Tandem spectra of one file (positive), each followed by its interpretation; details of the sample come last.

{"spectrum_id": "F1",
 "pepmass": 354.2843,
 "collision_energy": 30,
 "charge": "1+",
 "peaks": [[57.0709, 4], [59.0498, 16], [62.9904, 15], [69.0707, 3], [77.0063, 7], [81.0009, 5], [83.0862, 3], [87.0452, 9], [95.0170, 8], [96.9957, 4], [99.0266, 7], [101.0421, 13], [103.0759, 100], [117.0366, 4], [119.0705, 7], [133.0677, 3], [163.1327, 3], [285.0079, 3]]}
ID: C17H40NO6+; most likely C17H36O6 as [M+NH4]+. No structure assigned. Class: Organooxygen compounds. A better scan would help confirm this. Retention time: 891 s.
Chance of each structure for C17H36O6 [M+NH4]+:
  CCCCOCCOCCOCOCCOCCOCCCC: 38%
  something else: 62%
Peak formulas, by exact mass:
  57.0709: C4H9+
  59.0498: C3H7O+
  87.0452: C4H7O2+
  103.0759: C5H11O2+
  119.0705: C5H11O3+

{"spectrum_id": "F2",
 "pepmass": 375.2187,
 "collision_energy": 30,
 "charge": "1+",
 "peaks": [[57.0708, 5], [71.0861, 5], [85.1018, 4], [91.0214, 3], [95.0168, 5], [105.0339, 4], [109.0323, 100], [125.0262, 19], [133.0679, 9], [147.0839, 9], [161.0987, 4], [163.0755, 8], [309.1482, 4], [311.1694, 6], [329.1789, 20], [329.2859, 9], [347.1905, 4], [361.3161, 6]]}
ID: Precursor loses C2H6O to 329.1789. Small ions: 71.0861 C5H11+, 57.0708 C4H9+. Candidate ion formulas, none certain: C19H35O5S+ (score 0.09, explains 65%). Retention time: 897 s.

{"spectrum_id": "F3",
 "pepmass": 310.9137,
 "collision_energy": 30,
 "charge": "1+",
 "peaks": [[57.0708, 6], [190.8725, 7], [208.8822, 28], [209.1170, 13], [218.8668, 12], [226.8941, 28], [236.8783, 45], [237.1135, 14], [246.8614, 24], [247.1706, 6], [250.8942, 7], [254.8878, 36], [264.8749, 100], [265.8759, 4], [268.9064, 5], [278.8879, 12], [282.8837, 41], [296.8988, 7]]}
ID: Likely inorganic or metal-containing ion. Retention time: 904 s.

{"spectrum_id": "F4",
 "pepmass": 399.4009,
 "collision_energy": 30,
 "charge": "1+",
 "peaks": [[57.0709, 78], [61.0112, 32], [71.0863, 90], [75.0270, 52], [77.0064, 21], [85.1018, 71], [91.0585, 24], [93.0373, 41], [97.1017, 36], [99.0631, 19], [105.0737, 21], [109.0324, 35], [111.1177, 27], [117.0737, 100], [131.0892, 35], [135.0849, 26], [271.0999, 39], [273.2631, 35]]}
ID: Small ions: 111.1177 C8H15+, 97.1017 C7H13+, 85.1018 C6H13+, 71.0863 C5H11+. Retention time: 906 s.

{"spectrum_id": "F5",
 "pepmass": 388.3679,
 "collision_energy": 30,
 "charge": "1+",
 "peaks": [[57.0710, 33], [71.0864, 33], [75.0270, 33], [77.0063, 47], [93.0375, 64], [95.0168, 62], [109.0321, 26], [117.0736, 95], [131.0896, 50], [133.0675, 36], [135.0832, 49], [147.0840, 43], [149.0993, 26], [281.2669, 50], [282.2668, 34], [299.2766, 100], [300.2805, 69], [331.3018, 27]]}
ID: Small ions: 71.0864 C5H11+. Retention time: 909 s.

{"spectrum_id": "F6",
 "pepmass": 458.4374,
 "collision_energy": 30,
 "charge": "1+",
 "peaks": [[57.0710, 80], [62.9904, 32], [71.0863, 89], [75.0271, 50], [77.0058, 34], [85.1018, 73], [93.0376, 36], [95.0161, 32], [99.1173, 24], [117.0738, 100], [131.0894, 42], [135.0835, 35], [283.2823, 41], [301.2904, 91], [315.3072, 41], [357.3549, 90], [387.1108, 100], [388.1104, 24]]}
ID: Small ions: 99.1173 C7H15+, 85.1018 C6H13+, 71.0863 C5H11+. Retention time: 919 s.

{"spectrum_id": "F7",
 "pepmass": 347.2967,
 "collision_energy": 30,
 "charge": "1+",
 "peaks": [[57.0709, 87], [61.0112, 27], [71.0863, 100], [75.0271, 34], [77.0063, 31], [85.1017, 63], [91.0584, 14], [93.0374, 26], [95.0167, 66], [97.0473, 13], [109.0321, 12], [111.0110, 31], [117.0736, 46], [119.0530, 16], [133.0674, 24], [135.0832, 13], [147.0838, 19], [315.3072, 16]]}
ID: Ion formula probably C23H39O2+. Much of the strong signal is not assigned to this ion. Retention time: 920 s.

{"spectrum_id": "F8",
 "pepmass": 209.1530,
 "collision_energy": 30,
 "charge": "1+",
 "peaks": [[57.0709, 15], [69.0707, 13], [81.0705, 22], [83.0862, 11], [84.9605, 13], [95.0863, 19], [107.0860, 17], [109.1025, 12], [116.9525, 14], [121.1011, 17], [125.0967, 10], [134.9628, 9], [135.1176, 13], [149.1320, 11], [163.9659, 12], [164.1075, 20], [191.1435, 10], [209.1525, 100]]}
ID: Precursor loses H2O to 191.1435, C2H4O2 to 149.1320. Small ions: 164.1075 C10H14NO+, 135.1176 C10H15+, 125.0967 C8H13O+, 121.1011 C9H13+, 107.0860 C8H11+, 95.0863 C7H11+, 83.0862 C6H11+, 81.0705 C6H9+, 69.0707 C5H9+. Retention time: 923 s.

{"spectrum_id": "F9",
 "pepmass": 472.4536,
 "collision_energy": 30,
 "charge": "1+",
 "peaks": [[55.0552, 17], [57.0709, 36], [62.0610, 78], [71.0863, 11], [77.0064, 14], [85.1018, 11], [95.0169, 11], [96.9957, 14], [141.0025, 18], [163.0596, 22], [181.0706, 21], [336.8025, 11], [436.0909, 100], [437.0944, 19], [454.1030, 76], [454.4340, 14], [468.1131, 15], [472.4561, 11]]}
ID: Small ions: 85.1018 C6H13+, 71.0863 C5H11+, 62.0610 C2H8NO+. Retention time: 929 s.

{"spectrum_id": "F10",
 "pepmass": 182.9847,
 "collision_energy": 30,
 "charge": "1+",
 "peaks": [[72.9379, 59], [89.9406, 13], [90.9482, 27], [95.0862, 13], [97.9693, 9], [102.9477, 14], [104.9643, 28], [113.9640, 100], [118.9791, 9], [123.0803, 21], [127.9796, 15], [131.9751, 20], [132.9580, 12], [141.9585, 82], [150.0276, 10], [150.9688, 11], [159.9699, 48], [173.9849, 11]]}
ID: Likely inorganic or metal-containing ion. Retention time: 950 s.

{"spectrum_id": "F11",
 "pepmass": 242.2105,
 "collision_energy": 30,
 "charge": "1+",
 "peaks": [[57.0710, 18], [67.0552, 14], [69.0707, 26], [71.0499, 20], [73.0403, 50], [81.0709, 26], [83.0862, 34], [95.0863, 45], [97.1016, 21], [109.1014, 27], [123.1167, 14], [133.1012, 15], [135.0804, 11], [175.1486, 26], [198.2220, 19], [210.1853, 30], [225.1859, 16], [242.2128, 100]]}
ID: C14H28NO2+; most likely C14H27NO2 as [M+H]+. No structure assigned. Retention time: 956 s.
Chance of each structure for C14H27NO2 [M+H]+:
  methyl (Z)-13-aminotridec-8-enoate, COC(=O)CCCCCCC=CCCCCN: 23%
  something else: 77%
Peak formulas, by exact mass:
  57.0710: C4H9+ (loss of C10H19NO2)
  67.0552: C5H7+ (loss of C9H21NO2)
  69.0707: C5H9+ (loss of C9H19NO2)
  71.0499: C4H7O+ (loss of C10H21NO)
  81.0709: C6H9+ (loss of C8H19NO2)
  83.0862: C6H11+ (loss of C8H17NO2)
  95.0863: C7H11+ (loss of C7H17NO2)
  97.1016: C7H13+ (loss of C7H15NO2)
  109.1014: C8H13+ (loss of C6H15NO2)
  123.1167: C9H15+ (loss of C5H13NO2)
  133.1012: C10H13+ (loss of C4H15NO2)
  175.1486: C13H19+ (loss of CH9NO2)
  198.2220: C13H28N+ (loss of CO2)
  210.1853: C13H24NO+ (loss of CH4O)
  225.1859: C14H25O2+ (loss of NH3)
  242.2128: C14H28NO2+ (precursor)

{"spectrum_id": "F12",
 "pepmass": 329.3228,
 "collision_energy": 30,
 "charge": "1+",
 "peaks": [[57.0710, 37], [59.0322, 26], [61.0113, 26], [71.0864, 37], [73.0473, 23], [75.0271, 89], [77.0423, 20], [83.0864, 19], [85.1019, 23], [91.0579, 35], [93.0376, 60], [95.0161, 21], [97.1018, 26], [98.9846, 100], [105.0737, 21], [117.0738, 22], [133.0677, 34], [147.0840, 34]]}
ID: Small ions: 97.1018 C7H13+, 85.1019 C6H13+, 83.0864 C6H11+, 71.0864 C5H11+. Retention time: 957 s.

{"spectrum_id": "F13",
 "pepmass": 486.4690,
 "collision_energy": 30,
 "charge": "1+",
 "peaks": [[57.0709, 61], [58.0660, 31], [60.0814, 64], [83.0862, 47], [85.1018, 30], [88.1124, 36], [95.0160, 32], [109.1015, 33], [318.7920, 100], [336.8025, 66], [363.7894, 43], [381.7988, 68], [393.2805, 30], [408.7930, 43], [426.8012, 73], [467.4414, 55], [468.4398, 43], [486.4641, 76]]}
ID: Small ions: 109.1015 C8H13+, 88.1124 C5H14N+, 85.1018 C6H13+, 83.0862 C6H11+, 60.0814 C3H10N+, 58.0660 C3H8N+. Retention time: 965 s.

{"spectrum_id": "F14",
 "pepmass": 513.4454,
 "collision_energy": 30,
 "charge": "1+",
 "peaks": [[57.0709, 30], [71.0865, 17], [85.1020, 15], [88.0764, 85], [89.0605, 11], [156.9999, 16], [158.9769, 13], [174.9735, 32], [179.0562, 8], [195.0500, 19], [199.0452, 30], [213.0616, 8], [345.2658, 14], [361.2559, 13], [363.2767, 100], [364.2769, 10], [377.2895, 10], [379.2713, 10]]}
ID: Small ions: 89.0605 C4H9O2+, 88.0764 C4H10NO+, 85.1020 C6H13+, 71.0865 C5H11+. Retention time: 965 s.

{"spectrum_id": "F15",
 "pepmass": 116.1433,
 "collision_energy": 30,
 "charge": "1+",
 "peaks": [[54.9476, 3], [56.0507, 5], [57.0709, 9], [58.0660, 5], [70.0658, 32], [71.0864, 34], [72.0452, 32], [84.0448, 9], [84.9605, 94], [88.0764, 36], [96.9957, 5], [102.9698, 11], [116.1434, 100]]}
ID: Precursor loses C2H7N to 71.0864. Small ions: 71.0864 C5H11+, 58.0660 C3H8N+. Retention time: 972 s.

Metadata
Sample origin: Homo sapiens
MS platform: Agilent 6545 QTOF
Preparation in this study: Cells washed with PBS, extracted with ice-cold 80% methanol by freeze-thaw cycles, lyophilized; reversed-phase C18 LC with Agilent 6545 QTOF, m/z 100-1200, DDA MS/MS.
Sample: strain: MDA-MB-231; genotype: KDM2B knockdown (shKDM2B); extract: 80% methanol; material: breast cancer cells; chromatography: Reversed phase; Agilent InfityLab Poroshell 120 SB-C18 (100 x 2.1mm, 2.7um)
Project: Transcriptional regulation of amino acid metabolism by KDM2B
